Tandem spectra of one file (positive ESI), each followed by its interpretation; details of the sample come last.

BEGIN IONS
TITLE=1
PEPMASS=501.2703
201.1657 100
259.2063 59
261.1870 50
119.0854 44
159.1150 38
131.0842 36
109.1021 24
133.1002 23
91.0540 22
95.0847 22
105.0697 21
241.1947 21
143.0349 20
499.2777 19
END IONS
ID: Tentative composition C25H41O10+. RT = 247 s

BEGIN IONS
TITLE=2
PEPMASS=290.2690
290.2690 100 C16H36NO3+ (precursor)
242.2481 17 C15H32NO+
88.0745 5 C4H10NO+
243.2541 4
122.0806 4 C4H12NO3+
227.2078 2
118.0846 1
288.2543 1
163.1099 1
246.2434 1
122.9595 1
151.1163 1
171.1337 1
287.7493 1
END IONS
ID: Likely formula C16H35NO3 ([M+H]+, ion C16H36NO3+). A better scan would help confirm this. (p = 0.72). RT = 247 s

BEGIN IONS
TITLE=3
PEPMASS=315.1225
149.0591 100 C9H9O2+
150.0638 18
105.0341 14
95.0465 5
123.1172 5
109.0975 5
151.1474 5
209.0196 4
313.2018 4
105.0690 4
111.0734 4
238.9837 4
85.0307 3
223.0238 3
END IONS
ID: Tentatively Diethylene glycol dibenzoate, O=C(OCCOCCOC(=O)c1ccccc1)c1ccccc1 or a related isomer (C18H18O5, [M+H]+). A better scan would help confirm this. (p = 0.54). RT = 247 s.
Structure candidates for C18H18O5 [M+H]+, most likely first: Diethylene glycol dibenzoate, O=C(OCCOCCOC(=O)c1ccccc1)c1ccccc1: 0.32 | none of these: 0.68

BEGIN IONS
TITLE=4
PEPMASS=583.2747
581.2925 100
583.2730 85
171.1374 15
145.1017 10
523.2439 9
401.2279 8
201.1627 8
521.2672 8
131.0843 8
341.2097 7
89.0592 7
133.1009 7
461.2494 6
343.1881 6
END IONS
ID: By mass alone: 133.1009 C10H13+, 131.0843 C10H11+, 89.0592 C4H9O2+. Formula: undetermined. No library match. RT = 247 s

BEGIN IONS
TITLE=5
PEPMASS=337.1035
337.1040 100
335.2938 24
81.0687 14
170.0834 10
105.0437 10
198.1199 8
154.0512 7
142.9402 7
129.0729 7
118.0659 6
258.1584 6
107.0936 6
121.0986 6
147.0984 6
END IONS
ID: Tentative composition C18H18NaO5+. A better scan would help confirm this. RT = 248 s

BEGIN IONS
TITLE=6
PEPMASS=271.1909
95.0851 100 C7H11+
151.1471 67 C11H19+
109.1004 48 C8H13+
81.0696 35 C6H9+
254.2479 17
96.0877 11
83.0863 9
152.1495 8
100.0751 5
176.9752 4
211.1353 4
79.0535 3
208.1214 3
127.1090 3
END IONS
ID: Likely formula C15H26O4 ([M+H]+, ion C15H27O4+). (p = 0.86). RT = 250 s

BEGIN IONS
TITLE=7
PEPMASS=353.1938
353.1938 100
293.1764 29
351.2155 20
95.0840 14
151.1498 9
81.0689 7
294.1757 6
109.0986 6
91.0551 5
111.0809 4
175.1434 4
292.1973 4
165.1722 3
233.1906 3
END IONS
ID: Tentative composition C17H30NaO6+. A better scan would help confirm this. RT = 250 s

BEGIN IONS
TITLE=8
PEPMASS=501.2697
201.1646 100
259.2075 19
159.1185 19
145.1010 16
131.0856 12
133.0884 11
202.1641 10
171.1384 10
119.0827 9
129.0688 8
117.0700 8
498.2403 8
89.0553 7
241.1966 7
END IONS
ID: Tentative composition C25H41O10+. A better scan would help confirm this. RT = 250 s

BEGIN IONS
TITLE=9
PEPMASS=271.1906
95.0848 100 C7H11+
151.1473 63 C11H19+
81.0692 48 C6H9+
109.1002 45 C8H13+
254.2445 21
99.0806 7 C6H11O+
96.0869 6
152.1508 5
169.1557 4
79.0543 4
82.0725 4
97.0990 3
93.0694 2
211.1702 2
END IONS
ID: Likely formula C15H26O4 ([M+H]+, ion C15H27O4+). (p = 0.87). RT = 251 s

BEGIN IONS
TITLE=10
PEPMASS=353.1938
353.1931 100 C17H30NaO6+ (precursor)
293.1717 24 C15H26NaO4+
351.2159 22
95.0849 8 C7H11+
109.1006 7 C8H13+
151.1467 7 C11H19+
81.0713 7
294.1706 4
293.2032 4
99.0789 3
291.1898 3
351.1783 2
175.1433 2
233.1855 2 C14H26NaO+
END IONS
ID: Tentative composition C17H30NaO6+. A better scan would help confirm this. (p = 0.76). RT = 251 s

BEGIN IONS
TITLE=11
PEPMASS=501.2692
201.1632 100 C15H21+
145.1006 14 C11H13+
202.1673 12
95.0853 9 C7H11+
117.0706 8
131.0849 7 C10H11+
119.0870 7
159.1167 7 C12H15+
171.1366 6 C10H19O2+
91.0528 4
129.0704 4
79.0552 4
105.0693 4
121.1006 4
END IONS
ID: Tentative composition C25H41O10+. (p = 0.88). RT = 251 s

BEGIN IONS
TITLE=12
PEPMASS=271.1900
95.0847 100 C7H11+
151.1471 89 C11H19+
109.1008 49 C8H13+
81.0696 40 C6H9+
254.2463 12
99.0794 10 C6H11O+
96.0876 6
169.1629 6
82.0714 4
152.1527 4
79.0522 4
83.0864 4
211.1681 3
96.0515 3
END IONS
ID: Likely formula C15H26O4 ([M+H]+, ion C15H27O4+). (p = 0.87). RT = 252 s

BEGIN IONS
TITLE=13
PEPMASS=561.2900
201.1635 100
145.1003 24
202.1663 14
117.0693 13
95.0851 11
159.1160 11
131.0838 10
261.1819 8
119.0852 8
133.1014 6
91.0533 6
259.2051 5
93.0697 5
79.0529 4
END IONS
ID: By mass alone: 159.1160 C12H15+, 145.1003 C11H13+, 133.1014 C10H13+, 119.0852 C9H11+, 117.0693 C9H9+, 95.0851 C7H11+, 93.0697 C7H9+, 91.0533 C7H7+. Formula: undetermined. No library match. RT = 253 s

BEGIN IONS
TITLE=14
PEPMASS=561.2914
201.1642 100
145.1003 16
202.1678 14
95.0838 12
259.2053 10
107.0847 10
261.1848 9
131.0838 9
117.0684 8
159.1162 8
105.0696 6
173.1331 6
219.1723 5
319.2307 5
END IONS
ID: By mass alone: 159.1162 C12H15+, 145.1003 C11H13+, 107.0847 C8H11+, 105.0696 C8H9+. Formula: undetermined. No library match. RT = 253 s

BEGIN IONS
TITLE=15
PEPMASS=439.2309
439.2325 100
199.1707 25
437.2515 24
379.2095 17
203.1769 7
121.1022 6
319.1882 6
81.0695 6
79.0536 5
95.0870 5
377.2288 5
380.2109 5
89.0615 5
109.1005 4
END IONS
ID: Losses from the precursor: C2H4O2 to 379.2095. By mass alone: 109.1005 C8H13+, 81.0695 C6H9+, 79.0536 C6H7+. Formula: undetermined. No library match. RT = 262 s

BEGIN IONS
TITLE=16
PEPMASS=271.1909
95.0854 100 C7H11+
151.1500 89
81.0693 40 C6H9+
109.1015 33 C8H13+
123.1180 8
152.1501 7
96.0866 6
167.1510 5
93.0693 5 C7H9+
121.1049 5
133.0750 4
159.0950 4
213.1325 4
211.1740 4
END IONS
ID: Likely formula C15H26O4 ([M+H]+, ion C15H27O4+). A better scan would help confirm this. (p = 0.86). RT = 263 s.
Structure candidates for C15H26O4 [M+H]+, most likely first: [(Z)-2-acetyloxyundec-5-enyl] acetate, CCCCCC=CCCC(COC(C)=O)OC(C)=O: 0.07 | CC(=O)OCCC1C(C)(C)CCCC1(C)OC(C)=O: 0.03 | none of these: 0.90

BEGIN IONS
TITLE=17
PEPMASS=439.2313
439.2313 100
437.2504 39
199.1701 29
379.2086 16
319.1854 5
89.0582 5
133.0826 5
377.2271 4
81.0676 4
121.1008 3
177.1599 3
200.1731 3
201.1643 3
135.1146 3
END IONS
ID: Tentative composition C21H36NaO8+. A better scan would help confirm this. RT = 263 s

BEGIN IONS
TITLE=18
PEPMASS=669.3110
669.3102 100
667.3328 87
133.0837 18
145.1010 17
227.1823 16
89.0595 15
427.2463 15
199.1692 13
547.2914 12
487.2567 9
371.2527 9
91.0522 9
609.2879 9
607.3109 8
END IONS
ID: Tentative composition C31H50NaO14+. A better scan would help confirm this. RT = 264 s

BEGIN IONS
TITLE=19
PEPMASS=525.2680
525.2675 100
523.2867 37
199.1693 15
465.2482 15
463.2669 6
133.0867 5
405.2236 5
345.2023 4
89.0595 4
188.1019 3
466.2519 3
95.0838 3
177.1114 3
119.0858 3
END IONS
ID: Losses from the precursor: C6H12O6 to 345.2023. By mass alone: 119.0858 C9H11+, 89.0595 C4H9O2+. Formula: undetermined. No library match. RT = 265 s

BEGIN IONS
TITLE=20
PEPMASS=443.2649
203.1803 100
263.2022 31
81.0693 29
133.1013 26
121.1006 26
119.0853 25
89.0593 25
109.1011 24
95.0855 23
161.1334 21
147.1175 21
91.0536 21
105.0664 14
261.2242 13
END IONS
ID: The ion is C23H39O8+. A better scan would help confirm this. RT = 265 s

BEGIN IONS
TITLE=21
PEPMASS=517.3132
89.0596 100
133.0862 61
95.0839 31
145.0986 31
468.3030 29
227.2010 26 C14H27O2+
177.1116 26
85.0997 22
203.1794 21 C15H23+
333.1823 20
221.1403 20
155.0993 17
169.1929 17
275.1976 16 C16H28NaO2+
END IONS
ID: Tentative composition C28H46NaO7+. (p = 0.59). RT = 265 s

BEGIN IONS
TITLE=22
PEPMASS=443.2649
203.1796 100 C15H23+
147.1159 91 C11H15+
119.0864 69
121.1000 59 C9H13+
133.1003 50 C10H13+
95.0849 40 C7H11+
93.0688 31 C7H9+
105.0699 29 C8H9+
204.1841 26
79.0533 25 C6H7+
81.0689 25 C6H9+
91.0532 25 C7H7+
263.1986 25 C17H27O2+
161.1323 23 C12H17+
END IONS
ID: Tentative composition C23H39O8+. (p = 0.56). RT = 266 s.
Structure candidates for C23H38O8 [M+H]+, most likely first: Cochliobolin E, CC(=O)OCC1C2C(COC3OC(CO)C(O)C(O)C3O)=C(C)C1(C)CCC2C(C)C: 0.11 | none of these: 0.89

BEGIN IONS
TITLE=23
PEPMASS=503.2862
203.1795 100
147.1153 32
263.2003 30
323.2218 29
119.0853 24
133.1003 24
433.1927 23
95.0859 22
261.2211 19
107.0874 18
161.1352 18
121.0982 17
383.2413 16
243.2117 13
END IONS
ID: Losses from the precursor: C6H12O6 to 323.2218. By mass alone: 133.1003 C10H13+, 119.0853 C9H11+, 95.0859 C7H11+. Formula: undetermined. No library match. RT = 266 s

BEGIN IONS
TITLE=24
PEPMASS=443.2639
203.1789 100 C15H23+
147.1169 40 C11H15+
95.0856 32 C7H11+
133.0996 29
119.0848 25 C9H11+
161.1312 23 C12H17+
105.0690 19 C8H9+
263.2020 18
121.1005 15 C9H13+
109.0995 13
93.0690 12 C7H9+
441.2829 12
81.0689 12 C6H9+
135.1173 10 C10H15+
END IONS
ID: Tentative composition C23H39O8+. (p = 0.56). RT = 267 s.
Structure candidates for C23H38O8 [M+H]+, most likely first: Cochliobolin E, CC(=O)OCC1C2C(COC3OC(CO)C(O)C(O)C3O)=C(C)C1(C)CCC2C(C)C: 0.11 | none of these: 0.89

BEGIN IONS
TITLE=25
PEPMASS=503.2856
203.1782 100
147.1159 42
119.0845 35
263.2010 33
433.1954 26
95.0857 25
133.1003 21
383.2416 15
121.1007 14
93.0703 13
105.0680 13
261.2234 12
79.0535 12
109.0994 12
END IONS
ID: Tentative formulas, best first: C25H43O10+ (75% of fragment height). Assuming C25H43O10+: fragment formulas: 383.2416 C21H35O6+, 263.2010 C17H27O2+, 203.1782 C15H23+, 147.1159 C11H15+, 133.1003 C10H13+, 121.1007 C9H13+, 119.0845 C9H11+, 95.0857 C7H11+, 93.0703 C7H9+, 79.0535 C6H7+. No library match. RT = 268 s

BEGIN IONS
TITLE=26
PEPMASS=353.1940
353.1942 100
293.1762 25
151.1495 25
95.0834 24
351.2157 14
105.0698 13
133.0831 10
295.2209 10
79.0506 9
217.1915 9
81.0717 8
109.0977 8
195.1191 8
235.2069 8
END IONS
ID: The ion is C17H30NaO6+. A better scan would help confirm this. RT = 268 s

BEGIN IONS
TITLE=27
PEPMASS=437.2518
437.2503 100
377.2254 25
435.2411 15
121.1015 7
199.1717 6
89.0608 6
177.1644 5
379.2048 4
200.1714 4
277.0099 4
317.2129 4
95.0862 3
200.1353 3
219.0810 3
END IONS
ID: By mass alone: 121.1015 C9H13+, 95.0862 C7H11+. Formula: undetermined. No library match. RT = 269 s

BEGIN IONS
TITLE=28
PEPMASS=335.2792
89.0591 100
195.1234 72
133.0864 43
85.1008 27 C6H13+
196.1279 18
151.0962 14 C6H15O4+
107.0689 12
177.1148 8
99.1153 8
227.2032 6
86.1029 6
224.1299 5
135.1116 5
153.1326 4
END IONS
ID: Tentative composition C18H39O5+. The call may need more than this one scan. (p = 0.65). RT = 270 s.
Structure candidates for C18H38O5 [M+H]+, most likely first: 2-[2-[2-(2-decan-2-yloxyethoxy)ethoxy]ethoxy]ethanol, CCCCCCCCC(C)OCCOCCOCCOCCO: 0.12 | 2-[2-[2-(2-decoxyethoxy)ethoxy]ethoxy]ethanol, CCCCCCCCCCOCCOCCOCCOCCO: 0.10 | none of these: 0.78

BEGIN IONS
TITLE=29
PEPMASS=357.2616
357.2621 100 C18H38NaO5+ (precursor)
177.1630 13 C13H21+
121.1013 9 C9H13+
79.0545 7 C6H7+
107.0847 6 C8H11+
135.1169 3 C10H15+
95.0845 3 C7H11+
93.0695 3 C7H9+
178.1663 2
81.0697 2 C6H9+
109.0999 2 C8H13+
217.1926 2
149.1326 2 C11H17+
105.0441 1
END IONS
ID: Tentatively 2-[2-[2-(2-decoxyethoxy)ethoxy]ethoxy]ethanol, CCCCCCCCCCOCCOCCOCCOCCO or a related isomer (C18H38O5, [M+Na]+). Another ion of the same compound would help confirm this. (p = 0.51). RT = 271 s

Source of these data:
Sample origin: Homo sapiens
MS platform: maXis
Extract: 90% ethanol-water
Material: feces (swab extract)
Title: AMG Veg 500 09222016
Accession: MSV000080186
